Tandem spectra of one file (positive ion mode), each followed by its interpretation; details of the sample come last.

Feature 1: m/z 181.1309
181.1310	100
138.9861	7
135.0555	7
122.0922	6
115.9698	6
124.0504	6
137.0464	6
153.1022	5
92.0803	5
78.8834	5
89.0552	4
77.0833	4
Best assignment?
Composition C8H18N2NaO+; not identified further. This ion alone may not settle the call. Observed at 332 s.

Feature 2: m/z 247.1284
183.1129	100	C9H15N2O2+ loss of CH2O2 + H2O
229.1182	76	C10H17N2O4+ loss of H2O
118.0862	43	C5H12NO2+
72.0808	18	C4H10N+
84.0445	15	C4H6NO+
86.0964	11	C5H12N+
211.1079	8	C10H15N2O3+ loss of 2 H2O
102.0551	6	C4H8NO2+
Which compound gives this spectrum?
[M+H]+ of C10H18N2O5; a weak lead is H-glu-val-oh, CC(C)C(NC(=O)C(N)CCC(=O)O)C(=O)O or something close to it. Likely class: Carboxylic acids and derivatives. Observed at 306 s.
Ranked candidates for C10H18N2O5 [M+H]+: 0.65 H-glu-val-oh, CC(C)C(NC(=O)C(N)CCC(=O)O)C(=O)O; 0.04 gamma-glutamylvaline, CC(C)C(NC(=O)CCC(N)C(=O)O)C(=O)O; 0.31 not listed

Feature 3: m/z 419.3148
71.0856	100	C5H11+
149.0235	74	C8H5O3+
85.1012	48	C6H13+
57.0702	37	C4H9+
113.1421	7
102.9871	7
229.7538	7
171.9667	6
62.0321	5
54.9408	5
Which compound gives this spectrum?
Likely formula C26H42O4 ([M+H]+, ion C26H43O4+). Likely class: Benzene and substituted derivatives. Observed at 285 s.
Ranked candidates for C26H42O4 [M+H]+: 0.30 Diisononyl phthalate, CC(C)CCCCCCOC(=O)c1ccccc1C(=O)OCCCCCCC(C)C; 0.05 Bis(3,5,5-trimethylhexyl) phthalate, CC(CCOC(=O)c1ccccc1C(=O)OCCC(C)CC(C)(C)C)CC(C)(C)C; 0.03 bis(2,4-dimethylheptyl) benzene-1,2-dicarboxylate, CCCC(C)CC(C)COC(=O)c1ccccc1C(=O)OCC(C)CC(C)CCC; 0.62 not listed

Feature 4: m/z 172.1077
172.1083	100	precursor
130.0862	18	C6H12NO2+ loss of CH2N2
89.0709	10	C3H9N2O+ loss of C4H5NO
72.0445	7	C3H6NO+
70.0653	6	C4H8N+
90.0745	5
154.0975	5	C7H12N3O+ loss of H2O
126.0918	4
154.0858	4
84.0887	3
157.0683	2
Identity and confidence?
Likely formula C7H13N3O2 ([M+H]+, ion C7H14N3O2+). Observed at 327 s.
Ranked candidates for C7H13N3O2 [M+H]+: 0.25 2-(1-carbamimidoylpyrrolidin-2-yl)acetic acid, N=C(N)N1CCCC1CC(=O)O; 0.75 not listed

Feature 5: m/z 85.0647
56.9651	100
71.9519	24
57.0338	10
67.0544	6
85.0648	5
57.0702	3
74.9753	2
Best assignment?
Likely formula C5H8O ([M+H]+, ion C5H9O+). Observed at 319 s.

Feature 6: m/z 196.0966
196.0966	100	precursor
150.0915	20	C9H12NO+ loss of CH2O2
165.0546	13	C9H9O3+ loss of CH5N
123.0437	3	C7H7O2+ loss of C3H7NO
147.0442	2	C9H7O2+ loss of CH7NO
178.0868	1	C10H12NO2+ loss of H2O
124.0391	1	C6H6NO2+ loss of C4H8O
138.1181	1
60.0405	1
What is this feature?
[M+H]+ of C10H13NO3; best candidate, uncertain: N-Methyltyrosine, CNC(Cc1ccc(O)cc1)C(=O)O. Likely class: Carboxylic acids and derivatives. Observed at 299 s.
Ranked candidates for C10H13NO3 [M+H]+: 0.56 N-Methyltyrosine, CNC(Cc1ccc(O)cc1)C(=O)O; 0.44 not listed

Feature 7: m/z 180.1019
180.1017	100	precursor
163.0754	17	C10H11O2+ loss of NH3
135.0276	12
145.0645	8	C10H9O+ loss of H2O + NH3
105.0334	4	C7H5O+ loss of C3H9NO
152.0711	4	C8H10NO2+ loss of C2H4
134.0800	4
134.0597	4	C8H8NO+ loss of C2H6O
108.0446	4	C6H6NO+ loss of C4H8O
155.8731	2
163.1793	2
151.9840	2
83.9094	2
71.8981	1
Annotation?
Likely formula C10H13NO2 ([M+H]+, ion C10H14NO2+). Observed at 288 s.
Ranked candidates for C10H13NO2 [M+H]+: 0.36 ADTN, NC1CCc2cc(O)c(O)cc2C1; 0.25 Salsolinol, CC1NCCc2cc(O)c(O)cc21; 0.06 3-methyl-1,2,3,4-tetrahydroisoquinoline-6,7-diol, CC1Cc2cc(O)c(O)cc2CN1; 0.33 not listed

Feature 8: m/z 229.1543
229.1551	100	precursor
183.1129	83	C9H15N2O2+ loss of C2H6O
118.0862	51	C5H12NO2+
72.0808	39	C4H10N+
84.0444	35	C4H6NO+
144.9611	15
83.0603	5	C4H7N2+
155.1179	4	C8H15N2O+ loss of C3H6O2
211.1081	4
184.0967	4	C9H14NO3+ loss of C2H7N
142.0866	4	C7H12NO2+ loss of C4H9NO
116.9661	3
187.0083	3
138.0916	3
Identity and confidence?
Likely formula C11H20N2O3 ([M+H]+, ion C11H21N2O3+). Likely class: Carboxylic acids and derivatives. Observed at 275 s.

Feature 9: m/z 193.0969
146.0599	100	C9H8NO+ loss of CH5NO
193.0974	22	precursor
164.9846	11
126.1608	4
190.1819	3
113.0302	3
Identity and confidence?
Likely formula C10H12N2O2 ([M+H]+, ion C10H13N2O2+). Observed at 311 s.

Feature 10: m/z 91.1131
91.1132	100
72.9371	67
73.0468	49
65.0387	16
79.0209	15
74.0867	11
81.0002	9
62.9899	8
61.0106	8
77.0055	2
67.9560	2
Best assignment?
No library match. No confident formula. Neutral losses: NH3 to 74.0867. Observed at 294 s.

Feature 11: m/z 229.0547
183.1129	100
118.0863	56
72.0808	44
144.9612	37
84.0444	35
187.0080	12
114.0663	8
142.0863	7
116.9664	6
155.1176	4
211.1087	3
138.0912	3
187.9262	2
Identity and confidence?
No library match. No confident formula. Neutral losses: C3H6 to 187.0080. Observed at 315 s.

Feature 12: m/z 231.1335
172.0970	100	C8H14NO3+ loss of C2H5NO
214.1186	87
158.0811	69	C7H12NO3+ loss of C3H7NO
175.1189	45
140.0708	45	C7H10NO2+ loss of C3H9NO2
171.1129	44	C8H15N2O2+ loss of C2H4O2
158.0927	40
70.0651	30	C4H8N+
115.0867	28	C5H11N2O+
113.0710	23	C5H9N2O+
112.0866	19
116.0707	17	C5H10NO2+
186.0762	15	C8H12NO4+ loss of C2H7N
153.1022	10	C8H13N2O+ loss of C2H6O3
Identity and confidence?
Tentative composition C10H19N2O4+. Likely class: Carboxylic acids and derivatives. Observed at 274 s.

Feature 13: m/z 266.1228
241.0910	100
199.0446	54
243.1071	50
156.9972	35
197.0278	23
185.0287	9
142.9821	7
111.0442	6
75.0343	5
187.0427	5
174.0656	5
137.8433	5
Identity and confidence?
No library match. No confident formula. By mass alone: 174.0656 C9H8N3O+, 111.0442 C6H7O2+. Observed at 348 s.

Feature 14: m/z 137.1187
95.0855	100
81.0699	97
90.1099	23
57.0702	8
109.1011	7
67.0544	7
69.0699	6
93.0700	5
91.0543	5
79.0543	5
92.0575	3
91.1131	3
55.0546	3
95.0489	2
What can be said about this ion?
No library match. No confident formula. By mass alone: 109.1011 C8H13+, 95.0855 C7H11+, 93.0700 C7H9+, 81.0699 C6H9+, 69.0699 C5H9+, 67.0544 C5H7+. Observed at 296 s.

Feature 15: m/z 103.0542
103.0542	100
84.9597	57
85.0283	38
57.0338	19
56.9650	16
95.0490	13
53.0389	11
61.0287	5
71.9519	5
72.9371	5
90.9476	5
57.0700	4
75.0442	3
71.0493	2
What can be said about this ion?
Composition C8H7+; not identified further. This ion alone may not settle the call. Observed at 311 s.

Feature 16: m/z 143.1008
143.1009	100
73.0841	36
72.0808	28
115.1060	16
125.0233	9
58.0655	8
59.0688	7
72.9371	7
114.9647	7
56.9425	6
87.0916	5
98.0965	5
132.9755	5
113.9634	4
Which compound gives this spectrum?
Composition C6H12N3O+; not identified further. What was isolated is the M+1 isotope of that ion. Observed at 284 s.

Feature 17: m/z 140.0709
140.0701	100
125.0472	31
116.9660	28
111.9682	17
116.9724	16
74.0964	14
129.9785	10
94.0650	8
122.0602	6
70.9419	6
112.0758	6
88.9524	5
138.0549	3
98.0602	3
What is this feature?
Composition C7H10NO2+; not identified further. Observed at 336 s.

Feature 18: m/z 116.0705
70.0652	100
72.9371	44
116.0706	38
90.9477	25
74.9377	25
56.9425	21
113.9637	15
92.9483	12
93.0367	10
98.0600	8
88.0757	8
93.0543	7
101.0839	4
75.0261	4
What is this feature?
Likely Proline, O=C(O)C1CCCN1 (C5H9NO2, [M+H]+). Much of the strong signal is not assigned to this ion. Observed at 331 s.

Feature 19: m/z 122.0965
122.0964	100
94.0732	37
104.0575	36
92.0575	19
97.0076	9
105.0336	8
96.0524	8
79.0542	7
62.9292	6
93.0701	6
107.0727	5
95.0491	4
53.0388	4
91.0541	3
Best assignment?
Tentative composition C8H12N+. Observed at 313 s.

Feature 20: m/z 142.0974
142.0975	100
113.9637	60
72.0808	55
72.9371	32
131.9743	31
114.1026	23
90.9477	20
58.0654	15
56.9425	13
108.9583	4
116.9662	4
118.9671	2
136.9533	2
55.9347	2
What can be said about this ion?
Composition C6H12N3O+; not identified further. This scan alone may not settle the call. Observed at 292 s.

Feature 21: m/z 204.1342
158.1176	100
70.0652	77	C4H8N+
112.0869	68	C5H10N3+ loss of C3H8O3
130.0862	6	C6H12NO2+ loss of C2H6N2O
128.1070	5	C7H14NO+ loss of CH4N2O2
186.1124	5
60.0447	5	C2H6NO+
174.1123	4
126.0548	4	C6H8NO2+ loss of C2H10N2O
86.0967	3
140.1069	3
What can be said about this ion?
Composition C8H18N3O3+; not identified further. Observed at 329 s.

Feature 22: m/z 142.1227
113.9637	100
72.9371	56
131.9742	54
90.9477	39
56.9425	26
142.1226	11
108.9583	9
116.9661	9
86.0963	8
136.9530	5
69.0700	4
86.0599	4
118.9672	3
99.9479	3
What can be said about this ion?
Likely inorganic or metal-containing ion. Observed at 339 s.

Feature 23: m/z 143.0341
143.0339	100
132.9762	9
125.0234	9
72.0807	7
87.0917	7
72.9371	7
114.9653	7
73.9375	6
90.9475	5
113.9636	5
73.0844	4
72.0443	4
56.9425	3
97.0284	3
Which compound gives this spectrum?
Likely formula C6H6O4 ([M+H]+, ion C6H7O4+). Observed at 295 s.

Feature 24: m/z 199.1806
74.0964	100	C4H12N+
199.1805	84	precursor
171.0876	45
100.0758	38	C5H10NO+ loss of C6H13N
156.9975	11
181.0719	4
133.0647	4
169.9362	4
156.0644	4
107.9140	4
94.0100	3
72.0445	3
183.1730	3
Best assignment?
Likely formula C11H22N2O ([M+H]+, ion C11H23N2O+). Likely class: Organic carbonic acids and derivatives. This scan alone may not settle the call. Observed at 322 s.
Ranked candidates for C11H22N2O [M+H]+: 0.18 3-cyclohexyl-1,1-diethylurea, CCN(CC)C(=O)NC1CCCCC1; 0.82 not listed

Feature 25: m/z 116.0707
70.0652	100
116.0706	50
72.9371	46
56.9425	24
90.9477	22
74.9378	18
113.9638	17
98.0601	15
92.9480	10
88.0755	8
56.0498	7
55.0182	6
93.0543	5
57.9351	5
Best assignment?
Composition C5H10NO2+; not identified further. Observed at 306 s.

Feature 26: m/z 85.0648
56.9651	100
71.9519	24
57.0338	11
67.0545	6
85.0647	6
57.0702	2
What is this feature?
Likely formula C5H8O ([M+H]+, ion C5H9O+). Observed at 281 s.

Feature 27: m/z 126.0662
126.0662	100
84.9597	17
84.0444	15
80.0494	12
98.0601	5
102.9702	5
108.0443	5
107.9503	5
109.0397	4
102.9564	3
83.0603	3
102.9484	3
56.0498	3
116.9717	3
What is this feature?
Likely formula C5H7N3O ([M+H]+, ion C5H8N3O+). Observed at 307 s.

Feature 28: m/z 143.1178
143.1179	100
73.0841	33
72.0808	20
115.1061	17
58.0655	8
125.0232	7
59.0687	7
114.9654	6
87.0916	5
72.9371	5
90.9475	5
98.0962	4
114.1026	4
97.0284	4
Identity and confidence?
Tentative composition C7H15N2O+. Observed at 285 s.

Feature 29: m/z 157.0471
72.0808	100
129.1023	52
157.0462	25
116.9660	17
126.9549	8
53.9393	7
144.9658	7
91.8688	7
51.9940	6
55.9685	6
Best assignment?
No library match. No confident formula. Observed at 284 s.

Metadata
Organism or sample type: Homo sapiens
Method: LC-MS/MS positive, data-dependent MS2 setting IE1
Extract: lyophilized
Material: stool
Treatment: omnivore diet
Title: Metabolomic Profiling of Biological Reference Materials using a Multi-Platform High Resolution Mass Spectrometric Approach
Tags: Metabolomics, Biofluid
MassIVE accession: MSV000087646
